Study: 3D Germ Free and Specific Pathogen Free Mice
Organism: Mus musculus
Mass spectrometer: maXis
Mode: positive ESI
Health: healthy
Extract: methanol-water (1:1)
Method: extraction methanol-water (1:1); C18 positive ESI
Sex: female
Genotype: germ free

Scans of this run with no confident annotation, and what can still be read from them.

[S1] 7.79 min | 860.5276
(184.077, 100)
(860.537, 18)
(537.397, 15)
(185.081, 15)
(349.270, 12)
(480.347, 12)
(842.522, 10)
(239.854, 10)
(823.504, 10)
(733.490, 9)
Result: Fragments: 842.522 C44H77NO12P+, 537.397 C28H57O9+, 480.347 C24H51NO6P+. Tentative composition C44H79NO13P+.

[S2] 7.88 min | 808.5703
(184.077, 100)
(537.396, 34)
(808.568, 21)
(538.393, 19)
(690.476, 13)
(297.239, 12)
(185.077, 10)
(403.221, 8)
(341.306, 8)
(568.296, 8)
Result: Tentative composition C42H83NO11P+.

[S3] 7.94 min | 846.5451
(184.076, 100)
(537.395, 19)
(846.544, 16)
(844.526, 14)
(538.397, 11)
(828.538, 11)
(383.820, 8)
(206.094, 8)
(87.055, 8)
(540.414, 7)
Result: Precursor loses H2O to 828.538. Tentative composition C44H81NO12P+.

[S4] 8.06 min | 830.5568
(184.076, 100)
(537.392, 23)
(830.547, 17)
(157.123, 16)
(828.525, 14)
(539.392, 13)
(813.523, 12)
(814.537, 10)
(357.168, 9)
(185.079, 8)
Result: Tentative composition C44H81NO11P+. This scan alone may not settle the call.

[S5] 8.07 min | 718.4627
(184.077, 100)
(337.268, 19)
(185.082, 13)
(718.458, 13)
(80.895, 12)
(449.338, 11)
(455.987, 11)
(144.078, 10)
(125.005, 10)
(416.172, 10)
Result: Tentative composition C37H69NO10P+. This scan alone may not settle the call.

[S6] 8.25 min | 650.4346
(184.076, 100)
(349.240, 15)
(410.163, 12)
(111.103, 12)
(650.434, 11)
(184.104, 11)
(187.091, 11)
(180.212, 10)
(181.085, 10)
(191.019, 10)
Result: Ion C33H65NO9P+, likely [M+H]+ of C33H64NO9P; structure open. This scan alone may not settle the call.

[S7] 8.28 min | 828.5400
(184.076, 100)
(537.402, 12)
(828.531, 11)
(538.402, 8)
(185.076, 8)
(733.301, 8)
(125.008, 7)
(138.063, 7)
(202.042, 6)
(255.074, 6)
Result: Main product ions: 538.402 C31H57NO4P+, 125.008 C2H5O6+. Tentative composition C44H79NO11P+. Likely class: Glycerophospholipids.
Candidates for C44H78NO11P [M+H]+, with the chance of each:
CCCCCC=CCC1C(=CC2OC2CCCC(=O)OC(COC(=O)CCCCCCCCCCCCCCC)COP(=O)([O-])OCC[N+](C)(C)C)C(=O)CC1O: 30%
other: 70%

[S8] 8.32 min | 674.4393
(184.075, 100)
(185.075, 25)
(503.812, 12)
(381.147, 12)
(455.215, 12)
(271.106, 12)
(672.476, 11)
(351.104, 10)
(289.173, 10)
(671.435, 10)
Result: Tentatively the lipid PS 29:1 (C35H66NO10P, [M+H-H2O]+).

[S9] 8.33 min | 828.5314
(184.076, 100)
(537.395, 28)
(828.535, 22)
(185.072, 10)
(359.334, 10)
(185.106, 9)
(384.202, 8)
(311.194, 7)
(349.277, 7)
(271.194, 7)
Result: Tentative composition C44H79NO11P+. This scan alone may not settle the call.
Candidates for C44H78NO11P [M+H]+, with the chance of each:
CCCCCC=CCC1C(=CC2OC2CCCC(=O)OC(COC(=O)CCCCCCCCCCCCCCC)COP(=O)([O-])OCC[N+](C)(C)C)C(=O)CC1O: 27%
CCC=CCC(O)C=CC1C2CC(OO2)C1CC=CCCCC(=O)OC(COC(=O)CCCCCCCCCCCCCCC)COP(=O)([O-])OCC[N+](C)(C)C: 3%
other: 70%

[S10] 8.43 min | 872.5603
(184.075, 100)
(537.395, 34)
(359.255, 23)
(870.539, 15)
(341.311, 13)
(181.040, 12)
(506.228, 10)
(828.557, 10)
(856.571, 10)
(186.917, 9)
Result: Tentative composition C46H83NO12P+. This scan alone may not settle the call.

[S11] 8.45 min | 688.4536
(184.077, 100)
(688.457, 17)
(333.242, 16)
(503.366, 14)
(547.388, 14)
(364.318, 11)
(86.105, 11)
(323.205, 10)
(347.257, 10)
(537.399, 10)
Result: Fragment formulas: 347.257 C22H35O3+, 333.242 C21H33O3+. Tentative composition C36H67NO9P+.

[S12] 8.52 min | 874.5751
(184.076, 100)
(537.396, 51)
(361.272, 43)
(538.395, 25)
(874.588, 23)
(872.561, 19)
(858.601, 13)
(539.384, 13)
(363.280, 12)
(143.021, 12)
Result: Tentative composition C46H85NO12P+. This scan alone may not settle the call.

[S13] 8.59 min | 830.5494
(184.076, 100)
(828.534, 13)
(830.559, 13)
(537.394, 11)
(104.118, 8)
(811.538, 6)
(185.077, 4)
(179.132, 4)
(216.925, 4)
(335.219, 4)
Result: Tentative composition C44H81NO11P+.

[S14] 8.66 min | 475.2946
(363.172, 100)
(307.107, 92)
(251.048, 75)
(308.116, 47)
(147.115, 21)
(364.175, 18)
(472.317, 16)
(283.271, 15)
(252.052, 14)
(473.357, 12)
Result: Composition C28H44O4P+; not identified further. This scan alone may not settle the call.

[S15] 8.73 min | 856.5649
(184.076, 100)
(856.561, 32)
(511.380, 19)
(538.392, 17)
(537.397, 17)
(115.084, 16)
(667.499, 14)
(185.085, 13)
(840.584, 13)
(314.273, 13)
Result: Tentative composition C46H83NO11P+. This scan alone may not settle the call.

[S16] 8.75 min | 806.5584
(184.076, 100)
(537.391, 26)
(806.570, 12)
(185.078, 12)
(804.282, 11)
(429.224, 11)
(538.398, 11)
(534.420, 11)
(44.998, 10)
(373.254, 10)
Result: Tentative composition C42H81NO11P+. This scan alone may not settle the call.

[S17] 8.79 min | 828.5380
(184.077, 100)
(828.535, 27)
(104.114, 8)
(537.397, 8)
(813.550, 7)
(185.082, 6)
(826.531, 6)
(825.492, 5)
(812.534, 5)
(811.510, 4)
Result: Tentative composition C44H79NO11P+.

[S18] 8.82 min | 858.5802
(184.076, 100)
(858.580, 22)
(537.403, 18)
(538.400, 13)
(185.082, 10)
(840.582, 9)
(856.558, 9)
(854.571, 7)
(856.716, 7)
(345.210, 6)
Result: Tentative composition C46H85NO11P+. This scan alone may not settle the call.

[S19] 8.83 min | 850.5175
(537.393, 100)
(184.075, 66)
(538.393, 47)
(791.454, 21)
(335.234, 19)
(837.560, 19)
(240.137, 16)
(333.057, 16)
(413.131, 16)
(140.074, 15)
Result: Tentative composition C46H77NO11P+. This scan alone may not settle the call.

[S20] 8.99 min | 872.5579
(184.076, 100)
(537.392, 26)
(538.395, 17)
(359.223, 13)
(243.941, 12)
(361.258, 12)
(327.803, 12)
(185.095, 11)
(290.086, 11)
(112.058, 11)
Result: Tentative composition C46H83NO12P+. This scan alone may not settle the call.

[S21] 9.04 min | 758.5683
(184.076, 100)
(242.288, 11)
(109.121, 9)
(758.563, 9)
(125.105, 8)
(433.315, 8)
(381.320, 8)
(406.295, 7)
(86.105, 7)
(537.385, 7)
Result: [M+H]+ of PC 34:2, C42H80NO8P. This scan alone may not settle the call.

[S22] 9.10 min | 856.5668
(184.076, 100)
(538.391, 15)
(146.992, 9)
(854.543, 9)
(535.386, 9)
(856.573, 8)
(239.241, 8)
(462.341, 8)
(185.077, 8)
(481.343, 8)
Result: Main product ions: 481.343 C28H50O4P+, 462.341 C24H48NO7+, 146.992 C4H3O6+. Tentative composition C46H83NO11P+.

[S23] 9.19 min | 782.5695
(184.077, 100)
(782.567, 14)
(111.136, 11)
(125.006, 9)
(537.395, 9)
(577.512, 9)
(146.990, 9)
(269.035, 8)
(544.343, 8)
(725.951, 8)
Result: Assigned ions: 544.343 C28H51NO7P+, 269.035 C15H10O3P+. Tentative composition C44H81NO8P+.

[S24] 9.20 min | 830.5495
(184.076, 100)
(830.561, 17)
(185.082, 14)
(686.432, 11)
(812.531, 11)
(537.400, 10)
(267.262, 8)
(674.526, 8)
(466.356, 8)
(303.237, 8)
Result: Tentative composition C44H81NO11P+. This scan alone may not settle the call.

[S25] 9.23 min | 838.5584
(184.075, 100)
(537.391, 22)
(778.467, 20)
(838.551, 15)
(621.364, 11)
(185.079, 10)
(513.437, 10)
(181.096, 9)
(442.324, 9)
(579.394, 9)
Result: Tentative composition C46H81NO10P+. Likely class: Glycerophospholipids.

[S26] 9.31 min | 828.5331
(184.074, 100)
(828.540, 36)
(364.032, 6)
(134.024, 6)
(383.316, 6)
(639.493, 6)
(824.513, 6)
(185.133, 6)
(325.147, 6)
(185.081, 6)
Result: Tentatively the lipid PC 36:5;O3 (C44H78NO11P, [M+H]+). This scan alone may not settle the call.

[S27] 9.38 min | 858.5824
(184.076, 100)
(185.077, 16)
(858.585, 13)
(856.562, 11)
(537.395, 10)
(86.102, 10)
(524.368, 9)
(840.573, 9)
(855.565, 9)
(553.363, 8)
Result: Fragments: 840.573 C46H83NO10P+, 553.363 C31H54O6P+, 524.368 C26H55NO7P+. Tentative composition C46H85NO11P+. Likely class: Glycerophospholipids.

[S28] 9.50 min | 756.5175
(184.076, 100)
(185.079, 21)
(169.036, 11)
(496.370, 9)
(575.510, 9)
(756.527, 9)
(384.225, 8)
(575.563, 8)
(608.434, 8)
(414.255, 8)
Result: Tentative composition C41H75NO9P+. Likely class: Glycerophospholipids.

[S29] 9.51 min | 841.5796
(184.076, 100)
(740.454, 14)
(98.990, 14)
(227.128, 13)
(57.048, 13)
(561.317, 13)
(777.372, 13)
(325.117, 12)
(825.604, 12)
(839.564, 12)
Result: Tentative composition C46H83NO10P+. What was isolated is the M+1 isotope of that ion.

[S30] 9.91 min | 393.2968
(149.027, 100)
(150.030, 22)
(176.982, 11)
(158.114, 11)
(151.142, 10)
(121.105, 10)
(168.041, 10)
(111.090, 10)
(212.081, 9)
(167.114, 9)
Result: Composition C22H42NaO4+; not identified further. This scan alone may not settle the call. Some main peaks are unassigned, so the spectrum may be mixed.

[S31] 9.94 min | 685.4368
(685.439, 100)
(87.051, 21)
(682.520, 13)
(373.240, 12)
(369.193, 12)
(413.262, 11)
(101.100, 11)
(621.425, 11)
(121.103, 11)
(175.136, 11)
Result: Composition C42H63NaO4P+; not identified further. Another ion of the same compound would help confirm this.

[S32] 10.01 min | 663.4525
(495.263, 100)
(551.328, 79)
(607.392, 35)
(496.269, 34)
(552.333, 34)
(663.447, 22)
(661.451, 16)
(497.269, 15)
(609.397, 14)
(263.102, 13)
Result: Precursor loses C4H8 to 607.392. Composition C42H64O4P+; not identified further.

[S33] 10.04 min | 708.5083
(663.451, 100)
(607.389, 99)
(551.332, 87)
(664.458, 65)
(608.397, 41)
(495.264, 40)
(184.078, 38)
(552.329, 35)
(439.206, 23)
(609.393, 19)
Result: Precursor loses C2H7N to 663.451. Tentative composition C49H67NNaO+. This scan alone may not settle the call.

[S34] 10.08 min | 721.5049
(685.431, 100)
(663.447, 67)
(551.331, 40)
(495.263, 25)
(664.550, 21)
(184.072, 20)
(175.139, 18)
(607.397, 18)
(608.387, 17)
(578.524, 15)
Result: Tentative composition C44H70N2O4P+. Another ion of the same compound would help confirm this.
